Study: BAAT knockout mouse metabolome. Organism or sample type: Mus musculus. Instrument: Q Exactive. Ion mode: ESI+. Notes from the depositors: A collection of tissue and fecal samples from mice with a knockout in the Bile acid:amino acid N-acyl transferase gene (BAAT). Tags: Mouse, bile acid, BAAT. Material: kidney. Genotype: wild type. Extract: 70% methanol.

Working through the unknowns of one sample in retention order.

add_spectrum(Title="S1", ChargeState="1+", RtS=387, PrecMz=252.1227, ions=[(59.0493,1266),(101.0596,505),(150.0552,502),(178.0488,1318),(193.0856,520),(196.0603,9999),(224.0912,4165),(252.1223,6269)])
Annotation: Likely CCOC(=O)c1cc(C(=O)OCC)c(C)nc1C (C13H17NO4, [M+H]+). Class: Pyridines and derivatives. Estimated probability 0.72.
Peak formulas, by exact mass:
  59.0493 = C3H7O+ (C10H11NO3 lost)
  101.0596 = C5H9O2+ (C8H9NO2 lost)
  150.0552 = C8H8NO2+ (C5H10O2 lost)
  178.0488 = C9H8NO3+ (C4H10O lost)
  193.0856 = C11H13O3+ (C2H5NO lost)
  196.0603 = C9H10NO4+ (C4H8 lost)
  224.0912 = C11H14NO4+ (C2H4 lost)
  252.1223 = precursor
Chance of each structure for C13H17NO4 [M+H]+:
  CCOC(=O)c1cc(C(=O)OCC)c(C)nc1C (72%)
  diethyl 2-ethylpyridine-3,5-dicarboxylate, CCOC(=O)c1cnc(CC)c(C(=O)OCC)c1 (8%)
  not listed (20%)

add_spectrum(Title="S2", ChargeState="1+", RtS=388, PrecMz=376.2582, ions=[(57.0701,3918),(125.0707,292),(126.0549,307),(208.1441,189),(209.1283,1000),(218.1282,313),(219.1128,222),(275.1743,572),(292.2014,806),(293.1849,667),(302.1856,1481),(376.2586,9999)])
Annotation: Likely CC(C)(C)C(=O)Nc1cc(NC(=O)C(C)(C)C)cc(NC(=O)C(C)(C)C)c1 (C21H33N3O3, [M+H]+). Class: Benzene and substituted derivatives. Estimated probability 0.75.
Peak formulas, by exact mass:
  57.0701 = C4H9+ (*C(C)(C)C)
  125.0707 = C6H9N2O+
  126.0549 = C6H8NO2+
  208.1441 = C11H18N3O+ (C10H16O2 lost)
  209.1283 = C11H17N2O2+ (C10H17NO lost)
  218.1282 = C12H16N3O+ (C9H18O2 lost)
  219.1128 = C12H15N2O2+ (C9H19NO lost)
  275.1743 = C16H23N2O2+ (*c1cc(NC(=O)C(C)(C)C)cc(NC(=O)C(C)(C)C)c1)
  292.2014 = C16H26N3O2+ (*Nc1cc(NC(=O)C(C)(C)C)cc(NC(=O)C(C)(C)C)c1)
  293.1849 = C16H25N2O3+ (C5H9N lost)
  302.1856 = C17H24N3O2+ (C4H10O lost)
  376.2586 = precursor
Chance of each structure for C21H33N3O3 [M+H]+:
  CC(C)(C)C(=O)Nc1cc(NC(=O)C(C)(C)C)cc(NC(=O)C(C)(C)C)c1 (75%)
  not listed (25%)

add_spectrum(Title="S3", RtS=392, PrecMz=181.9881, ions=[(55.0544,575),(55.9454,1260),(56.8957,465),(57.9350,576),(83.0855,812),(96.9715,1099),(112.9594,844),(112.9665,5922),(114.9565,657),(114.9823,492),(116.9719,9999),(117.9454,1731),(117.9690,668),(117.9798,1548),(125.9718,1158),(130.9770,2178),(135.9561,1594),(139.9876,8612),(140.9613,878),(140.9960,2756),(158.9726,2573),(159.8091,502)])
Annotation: Likely inorganic or metal-containing ion. Estimated probability 0.80.

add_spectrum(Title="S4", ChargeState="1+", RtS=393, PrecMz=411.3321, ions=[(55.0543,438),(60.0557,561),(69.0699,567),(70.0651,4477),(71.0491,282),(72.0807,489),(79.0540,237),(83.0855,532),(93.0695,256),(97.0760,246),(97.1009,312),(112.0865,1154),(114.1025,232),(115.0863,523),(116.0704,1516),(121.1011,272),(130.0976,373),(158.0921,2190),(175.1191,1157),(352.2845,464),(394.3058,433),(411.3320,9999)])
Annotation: Tentatively the lipid FA 16:1 amide of arginine (C22H42N4O3, [M+H]+). Estimated probability 0.79.
Peak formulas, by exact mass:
  55.0543 = C4H7+
  69.0699 = C5H9+
  70.0651 = C4H8N+
  71.0491 = C4H7O+
  72.0807 = C4H10N+
  79.0540 = C6H7+
  83.0855 = C6H11+
  93.0695 = C7H9+
  97.0760 = C5H9N2+
  97.1009 = C7H13+
  112.0865 = C5H10N3+
  114.1025 = C5H12N3+
  115.0863 = C5H11N2O+
  116.0704 = C5H10NO2+
  121.1011 = C9H13+
  130.0976 = C5H12N3O+
  158.0921 = C6H12N3O2+
  175.1191 = C6H15N4O2+
  352.2845 = C21H38NO3+ (CH5N3 lost)
  394.3058 = C22H40N3O3+ (NH3 lost)
  411.3320 = precursor

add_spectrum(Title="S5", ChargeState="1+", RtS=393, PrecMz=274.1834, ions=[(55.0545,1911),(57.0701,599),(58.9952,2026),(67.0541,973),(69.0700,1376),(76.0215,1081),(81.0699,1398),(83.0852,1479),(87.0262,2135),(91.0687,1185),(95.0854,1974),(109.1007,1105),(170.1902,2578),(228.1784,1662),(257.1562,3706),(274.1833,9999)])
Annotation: Tentatively 2-decyl-1,3-thiazolidine-4-carboxylic acid, CCCCCCCCCCC1NC(C(=O)O)CS1 or a related isomer (C14H27NO2S, [M+H]+). Class: Carboxylic acids and derivatives. Estimated probability 0.58.
Peak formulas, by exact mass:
  55.0545 = C4H7+
  57.0701 = C4H9+
  58.9952 = C2H3S+
  67.0541 = C5H7+
  69.0700 = C5H9+
  76.0215 = C2H6NS+ (C12H22O2 lost)
  81.0699 = C6H9+ (C8H19NO2S lost)
  83.0852 = C6H11+ (C8H17NO2S lost)
  87.0262 = C4H7S+ (C10H21NO2 lost)
  95.0854 = C7H11+ (C7H17NO2S lost)
  109.1007 = C8H13+ (C6H15NO2S lost)
  170.1902 = C11H24N+ (C3H4O2S lost)
  228.1784 = C13H26NS+ (CH2O2 lost)
  257.1562 = C14H25O2S+ (NH3 lost)
  274.1833 = precursor
Chance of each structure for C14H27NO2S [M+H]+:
  2-decyl-1,3-thiazolidine-4-carboxylic acid, CCCCCCCCCCC1NC(C(=O)O)CS1 (58%)
  not listed (42%)

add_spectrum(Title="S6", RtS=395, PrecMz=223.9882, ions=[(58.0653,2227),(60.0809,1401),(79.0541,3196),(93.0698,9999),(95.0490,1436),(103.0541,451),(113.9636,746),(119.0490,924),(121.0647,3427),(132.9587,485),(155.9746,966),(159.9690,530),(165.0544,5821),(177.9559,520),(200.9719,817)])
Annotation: Likely inorganic or metal-containing ion. A better scan would help confirm this. Estimated probability 0.78.

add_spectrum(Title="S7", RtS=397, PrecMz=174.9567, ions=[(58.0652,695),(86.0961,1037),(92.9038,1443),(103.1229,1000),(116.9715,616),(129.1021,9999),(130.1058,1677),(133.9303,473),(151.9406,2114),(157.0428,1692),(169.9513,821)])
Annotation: Likely inorganic or metal-containing ion. A better scan would help confirm this. Estimated probability 0.78.

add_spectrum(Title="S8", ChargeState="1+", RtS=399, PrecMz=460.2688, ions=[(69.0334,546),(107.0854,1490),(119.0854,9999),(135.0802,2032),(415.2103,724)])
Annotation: Ion formula probably C26H38NO6+. A better scan would help confirm this. Estimated probability 0.70.
Peak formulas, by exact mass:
  69.0334 = C4H5O+
  107.0854 = C8H11+
  119.0854 = C9H11+
  135.0802 = C9H11O+
  415.2103 = C24H31O6+ (C2H7N lost)

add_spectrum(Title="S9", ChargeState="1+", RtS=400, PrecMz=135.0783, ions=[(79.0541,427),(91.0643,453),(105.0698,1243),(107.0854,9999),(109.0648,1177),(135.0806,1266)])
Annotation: Ion C9H11O+, likely [M+H]+ of C9H10O; structure open. Estimated probability 0.87.
Peak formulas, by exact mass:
  79.0541 = C6H7+ (C3H4O lost)
  105.0698 = C8H9+ (CH2O lost)
  107.0854 = C8H11+ (CO lost)
  109.0648 = C7H9O+ (C2H2 lost)
  135.0806 = precursor
Chance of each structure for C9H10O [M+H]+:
  Cinnamic alcohol, OCC=Cc1ccccc1 (28%)
  2,4-Dimethylbenzaldehyde, Cc1ccc(C=O)c(C)c1 (11%)
  2-but-1-en-3-yn-2-ylpent-2-enal, C#CC(=C)C(C=O)=CCC (3%)
  not listed (58%)

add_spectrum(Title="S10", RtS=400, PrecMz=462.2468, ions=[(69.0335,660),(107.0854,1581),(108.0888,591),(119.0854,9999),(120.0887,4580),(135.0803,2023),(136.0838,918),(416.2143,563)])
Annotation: By mass alone: 135.0803 C9H11O+, 119.0854 C9H11+, 107.0854 C8H11+, 69.0335 C4H5O+.

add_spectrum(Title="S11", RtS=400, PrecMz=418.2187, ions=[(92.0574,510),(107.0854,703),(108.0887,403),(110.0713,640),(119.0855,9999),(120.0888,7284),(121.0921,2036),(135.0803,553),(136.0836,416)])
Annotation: By mass alone: 135.0803 C9H11O+, 119.0855 C9H11+, 110.0713 C5H8N3+, 107.0854 C8H11+.

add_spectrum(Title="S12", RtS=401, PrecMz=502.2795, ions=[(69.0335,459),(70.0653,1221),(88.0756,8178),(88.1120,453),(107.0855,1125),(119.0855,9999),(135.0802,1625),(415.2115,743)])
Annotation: Formula candidates: C28H40NO7+ (score 0.90, explains 92%). Under C28H40NO7+: fragment formulas: 415.2115 C24H31O6+, 135.0802 C9H11O+, 119.0855 C9H11+, 107.0855 C8H11+, 69.0335 C4H5O+.

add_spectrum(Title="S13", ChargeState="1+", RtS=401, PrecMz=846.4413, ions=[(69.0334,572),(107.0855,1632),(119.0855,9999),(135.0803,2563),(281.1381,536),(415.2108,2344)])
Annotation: Tentatively Eplerenone, COC(=O)C1CC2=CC(=O)CCC2(C)C23OC2CC2(C)C(CCC24CCC(=O)O4)C13 or a related isomer (C24H30O6, [2M+NH4]+). Class: Steroids and steroid derivatives. Another ion of the same compound would help confirm this. Estimated probability 0.53.
Peak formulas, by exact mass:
  69.0334 = C4H5O+
  107.0855 = C8H11+
  119.0855 = C9H11+
  135.0803 = C9H11O+
  281.1381 = C15H21O5+
  415.2108 = C24H31O6+

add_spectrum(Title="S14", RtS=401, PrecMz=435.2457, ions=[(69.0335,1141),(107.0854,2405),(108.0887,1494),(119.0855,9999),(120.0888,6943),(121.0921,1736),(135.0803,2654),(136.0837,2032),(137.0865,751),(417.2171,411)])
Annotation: By mass alone: 135.0803 C9H11O+, 119.0855 C9H11+, 107.0854 C8H11+, 69.0335 C4H5O+.

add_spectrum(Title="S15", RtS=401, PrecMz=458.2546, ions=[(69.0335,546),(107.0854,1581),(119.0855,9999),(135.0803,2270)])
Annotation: By mass alone: 135.0803 C9H11O+, 119.0855 C9H11+, 107.0854 C8H11+, 69.0335 C4H5O+. Formula candidates: C26H36NO6+ (score 0.30, explains 100%).

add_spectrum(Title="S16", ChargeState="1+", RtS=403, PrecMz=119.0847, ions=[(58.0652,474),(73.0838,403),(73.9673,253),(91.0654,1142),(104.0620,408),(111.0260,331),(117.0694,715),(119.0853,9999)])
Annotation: Ion formula probably C9H11+.

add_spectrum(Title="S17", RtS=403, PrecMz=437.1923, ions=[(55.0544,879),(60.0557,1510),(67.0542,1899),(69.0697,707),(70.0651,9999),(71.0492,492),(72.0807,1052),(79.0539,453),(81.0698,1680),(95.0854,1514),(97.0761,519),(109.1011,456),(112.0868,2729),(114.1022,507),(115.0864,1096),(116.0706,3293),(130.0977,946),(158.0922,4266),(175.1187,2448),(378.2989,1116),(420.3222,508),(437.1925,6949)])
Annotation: By mass alone: 158.0922 C6H12N3O2+, 130.0977 C5H12N3O+, 116.0706 C5H10NO2+, 115.0864 C5H11N2O+, 114.1022 C5H12N3+, 112.0868 C5H10N3+, 97.0761 C5H9N2+, 95.0854 C7H11+, 81.0698 C6H9+, 72.0807 C4H10N+, 70.0651 C4H8N+, 69.0697 C5H9+, 67.0542 C5H7+, 55.0544 C4H7+. Often a marker: 70.0651 (proline immonium); isomers are possible. Formula candidates: C22H25N6O4+ (score 0.20, explains 93%).

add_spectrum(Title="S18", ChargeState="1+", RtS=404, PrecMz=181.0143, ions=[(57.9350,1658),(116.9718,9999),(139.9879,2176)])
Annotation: Likely inorganic or metal-containing ion. Estimated probability 0.80.

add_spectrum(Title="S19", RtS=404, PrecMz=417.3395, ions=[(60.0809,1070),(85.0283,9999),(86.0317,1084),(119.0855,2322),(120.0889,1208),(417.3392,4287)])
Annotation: Tentatively the lipid CAR 16:0;O (C23H45NO5, [M+H]+). The selected precursor is its M+1 isotope peak. Estimated probability 0.59.

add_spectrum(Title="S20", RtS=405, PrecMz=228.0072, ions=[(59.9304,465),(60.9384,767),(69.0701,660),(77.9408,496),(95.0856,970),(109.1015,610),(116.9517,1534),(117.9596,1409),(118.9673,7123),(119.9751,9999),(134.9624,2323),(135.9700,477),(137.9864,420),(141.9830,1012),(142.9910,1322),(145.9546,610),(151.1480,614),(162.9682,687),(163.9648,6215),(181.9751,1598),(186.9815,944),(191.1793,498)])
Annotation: Likely inorganic or metal-containing ion. Estimated probability 0.80.

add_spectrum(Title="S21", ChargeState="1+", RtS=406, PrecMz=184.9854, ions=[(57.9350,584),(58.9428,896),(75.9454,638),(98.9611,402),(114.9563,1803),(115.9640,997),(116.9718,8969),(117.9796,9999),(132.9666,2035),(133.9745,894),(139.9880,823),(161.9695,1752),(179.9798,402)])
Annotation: Likely inorganic or metal-containing ion. Estimated probability 0.80.

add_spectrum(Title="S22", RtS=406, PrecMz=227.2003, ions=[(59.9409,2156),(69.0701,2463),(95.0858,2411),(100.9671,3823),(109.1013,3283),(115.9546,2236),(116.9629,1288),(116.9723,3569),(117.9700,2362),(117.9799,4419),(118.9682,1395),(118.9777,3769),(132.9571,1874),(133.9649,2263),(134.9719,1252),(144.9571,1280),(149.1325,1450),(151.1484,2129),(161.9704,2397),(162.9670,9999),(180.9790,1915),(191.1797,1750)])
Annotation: The ion is C14H27O2+. A better scan would help confirm this. Some main peaks are unassigned, so the spectrum may be mixed.
